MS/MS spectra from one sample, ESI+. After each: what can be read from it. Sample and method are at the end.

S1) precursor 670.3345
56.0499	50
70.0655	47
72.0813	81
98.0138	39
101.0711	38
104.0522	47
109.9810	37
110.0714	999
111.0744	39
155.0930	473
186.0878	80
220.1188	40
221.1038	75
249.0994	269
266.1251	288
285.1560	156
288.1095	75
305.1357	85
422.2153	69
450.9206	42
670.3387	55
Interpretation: Likely formula C28H47N9O8S ([M+H]+, ion C28H48N9O8S+). tR 2.1 min.

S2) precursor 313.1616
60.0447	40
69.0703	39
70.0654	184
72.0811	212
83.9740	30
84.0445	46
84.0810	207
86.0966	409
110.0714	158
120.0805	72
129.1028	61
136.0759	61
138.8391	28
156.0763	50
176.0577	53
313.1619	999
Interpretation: Low-mass fragments fit 86.0966 C5H12N+, 84.0810 C5H10N+, 72.0811 C4H10N+. Ranked ion formulas (unconfirmed): C12H21N6O4+ 0.36. tR 2.1 min.

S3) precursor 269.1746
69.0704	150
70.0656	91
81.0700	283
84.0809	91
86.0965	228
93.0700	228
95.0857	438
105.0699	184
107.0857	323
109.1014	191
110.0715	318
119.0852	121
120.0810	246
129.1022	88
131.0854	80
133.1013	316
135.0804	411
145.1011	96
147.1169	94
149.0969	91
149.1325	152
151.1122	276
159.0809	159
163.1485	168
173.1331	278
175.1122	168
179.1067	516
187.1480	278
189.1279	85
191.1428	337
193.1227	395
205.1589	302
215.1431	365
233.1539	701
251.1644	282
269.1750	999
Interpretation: Neutral losses: H2O to 251.1644, 2 H2O to 233.1539, 3 H2O to 215.1431, CH2O2 + H2O to 205.1589. Low-mass fragments fit 135.0804 C9H11O+, 107.0857 C8H11+, 95.0857 C7H11+. tR 2.2 min.

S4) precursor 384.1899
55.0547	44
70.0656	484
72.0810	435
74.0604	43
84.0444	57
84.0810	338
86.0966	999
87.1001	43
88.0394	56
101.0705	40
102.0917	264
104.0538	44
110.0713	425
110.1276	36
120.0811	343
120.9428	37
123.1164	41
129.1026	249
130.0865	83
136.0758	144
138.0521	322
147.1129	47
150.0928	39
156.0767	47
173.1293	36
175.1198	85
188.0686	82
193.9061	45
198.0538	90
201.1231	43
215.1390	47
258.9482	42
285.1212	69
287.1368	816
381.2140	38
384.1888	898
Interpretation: Best ion formula, uncertain: C16H31KN3O5+. Another ion of the same compound would help confirm this. tR 2.5 min.

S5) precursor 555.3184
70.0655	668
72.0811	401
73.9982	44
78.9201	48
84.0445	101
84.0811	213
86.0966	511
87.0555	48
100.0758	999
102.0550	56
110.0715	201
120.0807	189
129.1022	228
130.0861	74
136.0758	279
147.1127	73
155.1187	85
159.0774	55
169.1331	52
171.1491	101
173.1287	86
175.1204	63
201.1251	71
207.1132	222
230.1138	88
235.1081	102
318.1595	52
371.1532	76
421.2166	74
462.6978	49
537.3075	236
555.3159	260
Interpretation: Neutral losses: H2O to 537.3075. Low-mass fragments fit 100.0758 C5H10NO+, 86.0966 C5H12N+, 70.0655 C4H8N+. Ranked ion formulas (unconfirmed): C30H43N4O6+ 0.39. tR 2.4 min.

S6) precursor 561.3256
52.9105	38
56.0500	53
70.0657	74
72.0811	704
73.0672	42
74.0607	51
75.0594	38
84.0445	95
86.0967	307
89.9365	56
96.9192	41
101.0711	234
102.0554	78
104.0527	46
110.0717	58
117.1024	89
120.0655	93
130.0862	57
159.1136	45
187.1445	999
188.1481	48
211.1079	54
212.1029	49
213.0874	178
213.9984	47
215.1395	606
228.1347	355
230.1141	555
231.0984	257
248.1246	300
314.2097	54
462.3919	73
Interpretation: Likely formula C24H44N6O9 ([M+H]+, ion C24H45N6O9+). tR 2.1 min.

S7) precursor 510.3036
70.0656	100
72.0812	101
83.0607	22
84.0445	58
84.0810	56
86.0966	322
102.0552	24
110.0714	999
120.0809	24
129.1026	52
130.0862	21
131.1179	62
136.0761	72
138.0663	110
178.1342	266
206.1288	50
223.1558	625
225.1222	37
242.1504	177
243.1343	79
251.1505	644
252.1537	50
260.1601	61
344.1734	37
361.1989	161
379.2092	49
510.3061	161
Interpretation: Likely formula C23H39N7O6 ([M+H]+, ion C23H40N7O6+). tR 2.4 min.

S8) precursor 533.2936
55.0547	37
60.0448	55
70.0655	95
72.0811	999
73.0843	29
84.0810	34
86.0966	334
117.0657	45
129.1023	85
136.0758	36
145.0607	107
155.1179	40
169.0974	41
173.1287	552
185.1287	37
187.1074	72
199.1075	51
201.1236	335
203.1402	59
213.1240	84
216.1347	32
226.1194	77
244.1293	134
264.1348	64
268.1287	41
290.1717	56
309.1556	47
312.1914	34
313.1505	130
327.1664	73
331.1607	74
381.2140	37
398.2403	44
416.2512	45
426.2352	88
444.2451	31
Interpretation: Best ion formula, uncertain: C22H41N6O9+. tR 2.3 min.

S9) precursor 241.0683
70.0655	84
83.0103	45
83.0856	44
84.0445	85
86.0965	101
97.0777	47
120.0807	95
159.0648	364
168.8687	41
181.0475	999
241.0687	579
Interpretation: Neutral losses: C2H4O2 to 181.0475. Low-mass fragments fit 120.0807 C8H10N+, 84.0445 C4H6NO+, 70.0655 C4H8N+. tR 2.1 min.

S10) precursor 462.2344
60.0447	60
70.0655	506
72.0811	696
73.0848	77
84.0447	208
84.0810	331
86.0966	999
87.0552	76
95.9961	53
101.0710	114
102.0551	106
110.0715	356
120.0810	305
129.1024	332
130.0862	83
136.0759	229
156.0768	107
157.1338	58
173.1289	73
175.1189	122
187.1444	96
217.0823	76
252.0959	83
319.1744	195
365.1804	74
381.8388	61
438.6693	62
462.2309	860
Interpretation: Low-mass fragments fit 86.0966 C5H12N+, 72.0811 C4H10N+, 70.0655 C4H8N+. Ranked ion formulas (unconfirmed): C22H32N5O6+ 0.41. tR 2.3 min.

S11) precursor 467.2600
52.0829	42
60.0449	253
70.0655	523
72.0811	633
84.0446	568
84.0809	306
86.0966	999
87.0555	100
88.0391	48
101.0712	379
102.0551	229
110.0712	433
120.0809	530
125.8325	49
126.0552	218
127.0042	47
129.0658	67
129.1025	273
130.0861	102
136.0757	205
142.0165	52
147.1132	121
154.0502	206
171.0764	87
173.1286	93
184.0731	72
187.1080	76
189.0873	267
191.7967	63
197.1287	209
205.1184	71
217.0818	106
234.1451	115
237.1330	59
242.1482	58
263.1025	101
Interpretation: Low-mass fragments fit 86.0966 C5H12N+, 84.0446 C4H6NO+, 72.0811 C4H10N+. Ranked ion formulas (unconfirmed): C21H35N6O6+ 0.58; C20H39N2O10+ 0.41. The first would be C21H34N6O6 as [M+H]+. tR 2.1 min.

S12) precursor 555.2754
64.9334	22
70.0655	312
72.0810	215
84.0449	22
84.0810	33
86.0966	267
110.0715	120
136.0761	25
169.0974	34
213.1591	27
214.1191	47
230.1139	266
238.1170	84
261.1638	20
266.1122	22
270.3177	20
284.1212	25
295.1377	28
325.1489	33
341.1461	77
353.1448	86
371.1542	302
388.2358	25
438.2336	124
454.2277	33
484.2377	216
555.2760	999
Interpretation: Low-mass fragments fit 86.0966 C5H12N+, 72.0810 C4H10N+, 70.0655 C4H8N+. tR 2.3 min.

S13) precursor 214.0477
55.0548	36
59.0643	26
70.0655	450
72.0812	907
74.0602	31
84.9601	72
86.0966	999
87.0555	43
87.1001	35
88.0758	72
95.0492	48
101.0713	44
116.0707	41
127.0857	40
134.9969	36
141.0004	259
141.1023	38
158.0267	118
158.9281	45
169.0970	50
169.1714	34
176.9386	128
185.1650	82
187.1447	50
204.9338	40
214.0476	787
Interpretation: Best ion formula, uncertain: C10H9NNaO3+. Another ion of the same compound would help confirm this. Some main peaks are unassigned, so the spectrum may be mixed. tR 2.2 min.

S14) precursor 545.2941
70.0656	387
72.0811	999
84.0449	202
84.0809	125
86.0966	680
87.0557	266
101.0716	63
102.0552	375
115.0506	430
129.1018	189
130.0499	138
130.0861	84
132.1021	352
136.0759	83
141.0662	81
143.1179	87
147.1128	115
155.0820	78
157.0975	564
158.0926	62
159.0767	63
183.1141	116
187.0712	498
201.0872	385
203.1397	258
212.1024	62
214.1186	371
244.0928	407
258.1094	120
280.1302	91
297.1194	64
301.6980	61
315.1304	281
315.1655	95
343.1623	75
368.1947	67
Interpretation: Best ion formula, uncertain: C23H41N6O9+. tR 2.1 min.

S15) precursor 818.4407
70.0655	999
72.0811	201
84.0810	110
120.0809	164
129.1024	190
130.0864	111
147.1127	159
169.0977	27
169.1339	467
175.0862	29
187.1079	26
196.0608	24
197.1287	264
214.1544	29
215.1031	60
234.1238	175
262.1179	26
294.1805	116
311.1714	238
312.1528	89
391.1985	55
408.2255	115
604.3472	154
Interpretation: Tentatively CC(C)C(N)C(=O)NC(CC(=O)O)C(=O)N1CCCC1C(=O)NC(C(=O)NC(CC(N)=O)C(=O)NC(Cc1ccccc1)C(=O)NC(CCCCN)C(=O)O)C(C)C or a related isomer (C38H59N9O11, [M+H]+). tR 2.5 min.
Candidates for C38H59N9O11 [M+H]+, with the chance of each: CC(C)C(N)C(=O)NC(CC(=O)O)C(=O)N1CCCC1C(=O)NC(C(=O)NC(CC(N)=O)C(=O)NC(Cc1ccccc1)C(=O)NC(CCCCN)C(=O)O)C(C)C 0.61; something else 0.39

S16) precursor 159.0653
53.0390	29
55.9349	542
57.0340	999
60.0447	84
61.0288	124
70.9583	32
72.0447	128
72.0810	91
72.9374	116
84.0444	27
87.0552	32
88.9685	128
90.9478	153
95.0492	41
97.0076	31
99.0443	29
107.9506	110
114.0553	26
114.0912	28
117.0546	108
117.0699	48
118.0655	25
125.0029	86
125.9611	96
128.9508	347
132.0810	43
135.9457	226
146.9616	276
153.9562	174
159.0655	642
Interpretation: Neutral losses: C2H2O to 117.0546. Best ion formula, uncertain: C7H11O4+. tR 2.3 min.

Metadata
Species: Mus musculus
MS platform: Q Exactive
Material: caecum
Extract: methanol-water (1:1)
Method: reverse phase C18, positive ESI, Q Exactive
Dataset: ABX 3D Mouse Plates 1-16
Tags: 3DMouse
Repository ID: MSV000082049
